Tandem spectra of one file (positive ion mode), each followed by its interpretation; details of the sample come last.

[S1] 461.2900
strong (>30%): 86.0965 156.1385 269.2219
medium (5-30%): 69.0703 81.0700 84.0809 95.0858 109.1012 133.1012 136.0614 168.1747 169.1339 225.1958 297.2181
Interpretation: Fragments with one fitting formula: 168.1747 C11H22N+, 133.1012 C10H13+, 109.1012 C8H13+, 95.0858 C7H11+, 86.0965 C5H12N+, 84.0809 C5H10N+, 81.0700 C6H9+, 69.0703 C5H9+. Candidate ion formulas, none certain: C28H37N4O2+ (score 0.26, explains 95%). It comes off at 4.1 min.

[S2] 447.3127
strong (>30%): 253.1954 [C19H25+ loss of C8H18O5] 271.2055 [C19H27O+ loss of C8H16O4]
medium (5-30%): 81.0701 [C6H9+] 95.0857 [C7H11+] 109.1015 [C8H13+] 121.1015 [C9H13+] 147.1167 [C11H15+] 159.1173 [C12H15+] 254.1981 269.1900 [C19H25O+ loss of C8H18O4] 272.2089 289.2159 [C19H29O2+ loss of C8H14O3] 314.1412 447.3165
Interpretation: Likely formula C27H42O5 ([M+H]+, ion C27H43O5+). It comes off at 4.1 min.

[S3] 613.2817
strong (>30%): 59.0496 [C3H7O+] 89.0598 [C4H9O2+] 103.0753 [C5H11O2+] 126.0220 [C2H8NO3S+] 133.0859 [C6H13O3+] 159.1167 [C12H15+] 337.2529 462.2674 463.2717 480.2760
medium (5-30%): 88.0395 [C3H6NO2+] 140.0682 147.1018 [C7H15O3+] 319.2411
Interpretation: Tentatively 3-Sulfocholyltaurine, CC(CCC(=O)NCCS(=O)(=O)O)C1CCC2C3C(O)CC4CC(OS(=O)(=O)O)CCC4(C)C3CC(O)C12C or a related isomer (C26H45NO10S2, [M+NH4]+). This scan alone may not settle the call. It comes off at 4.1 min.
Ranked candidates for C26H45NO10S2 [M+NH4]+: 3-Sulfocholyltaurine, CC(CCC(=O)NCCS(=O)(=O)O)C1CCC2C3C(O)CC4CC(OS(=O)(=O)O)CCC4(C)C3CC(O)C12C, p=0.22 | CC(CCC(=O)NCCS(=O)(=O)O)C1CCC2C3C(OS(=O)(=O)O)CC4CC(O)CCC4(C)C3CC(O)C12C, p=0.11 | other, p=0.67

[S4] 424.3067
strong (>30%): 353.2478 [C24H33O2+ loss of H9NO3] 371.2583 [C24H35O3+ loss of 2 H2O + NH3] 389.2690 [C24H37O4+ loss of H2O + NH3] 390.2725
medium (5-30%): 81.0701 [C6H9+] 95.0855 [C7H11+] 107.0855 [C8H11+] 109.1014 [C8H13+] 133.1009 [C10H13+] 147.1169 [C11H15+] 159.1168 [C12H15+] 335.2368 [C24H31O+ loss of H11NO4] 354.2513 372.2620
Interpretation: Likely CC(CCC(=O)O)C1CCC2C3C(=O)C(O)C4CC(O)CCC4(C)C3CCC12C or a close isomer (C24H38O5, [M+NH4]+). It comes off at 4.2 min.
Ranked candidates for C24H38O5 [M+NH4]+: CC(CCC(=O)O)C1CCC2C3C(=O)C(O)C4CC(O)CCC4(C)C3CCC12C, p=0.14 | other, p=0.86

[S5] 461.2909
strong (>30%): 290.2110
medium (5-30%): 69.0702 [C5H9+] 81.0701 [C6H9+] 93.0699 [C7H9+] 95.0856 [C7H11+] 99.0441 [C5H7O2+] 107.0855 [C8H11+] 109.1011 [C8H13+] 119.0858 [C9H11+] 121.1013 [C9H13+] 159.1170 [C12H15+] 162.1127 269.1893 [C19H25O+ loss of C8H16O5] 287.2003 [C19H27O2+ loss of C8H14O4]
Interpretation: Tentative composition C27H41O6+. This ion alone may not settle the call. It comes off at 4.3 min.

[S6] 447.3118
strong (>30%): 95.0855 [C7H11+] 130.0501 148.0607 253.1949 [C19H25+ loss of C8H18O5] 271.2060 [C19H27O+ loss of C8H16O4] 289.2162 [C19H29O2+ loss of C8H14O3] 413.3040
medium (5-30%): 107.0854 [C8H11+] 121.1013 [C9H13+] 133.0648 [C9H9O+] 146.0271 152.0566 269.1901 [C19H25O+ loss of C8H18O4] 447.3134 [precursor]
Interpretation: Likely formula C27H42O5 ([M+H]+, ion C27H43O5+). It comes off at 4.3 min.

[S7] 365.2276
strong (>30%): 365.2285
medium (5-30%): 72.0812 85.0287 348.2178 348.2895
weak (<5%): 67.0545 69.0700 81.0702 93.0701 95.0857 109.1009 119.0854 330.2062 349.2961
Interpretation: Fragments with one fitting formula: 119.0854 C9H11+, 109.1009 C8H13+, 95.0857 C7H11+, 93.0701 C7H9+, 85.0287 C4H5O2+, 81.0702 C6H9+, 72.0812 C4H10N+, 69.0700 C5H9+, 67.0545 C5H7+. It comes off at 4.5 min.

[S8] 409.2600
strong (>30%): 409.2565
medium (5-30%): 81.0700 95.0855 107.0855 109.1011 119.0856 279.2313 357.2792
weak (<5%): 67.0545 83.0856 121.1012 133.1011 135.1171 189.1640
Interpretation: Fragments with one fitting formula: 135.1171 C10H15+, 133.1011 C10H13+, 121.1012 C9H13+, 119.0856 C9H11+, 109.1011 C8H13+, 107.0855 C8H11+, 95.0855 C7H11+, 83.0856 C6H11+, 81.0700 C6H9+, 67.0545 C5H7+. Candidate ion formulas, none certain: C24H33N4O2+ (score 0.09, explains 94%). It comes off at 4.6 min.

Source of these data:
Organism: Mus musculus
Mass spectrometer: Q Exactive
Preparation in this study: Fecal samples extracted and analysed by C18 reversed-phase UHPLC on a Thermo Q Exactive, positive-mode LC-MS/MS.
Time: day 2 of sleep disruption
Latitude and longitude as deposited: 42.06 N, 87.67 W
Treatment: sleep disruption
Medium: regular chow diet
Method: C18 RP UHPLC, Q Exactive, positive mode
Material: feces
Strain: C57BL/6N
Dataset: ONR MouseStudy
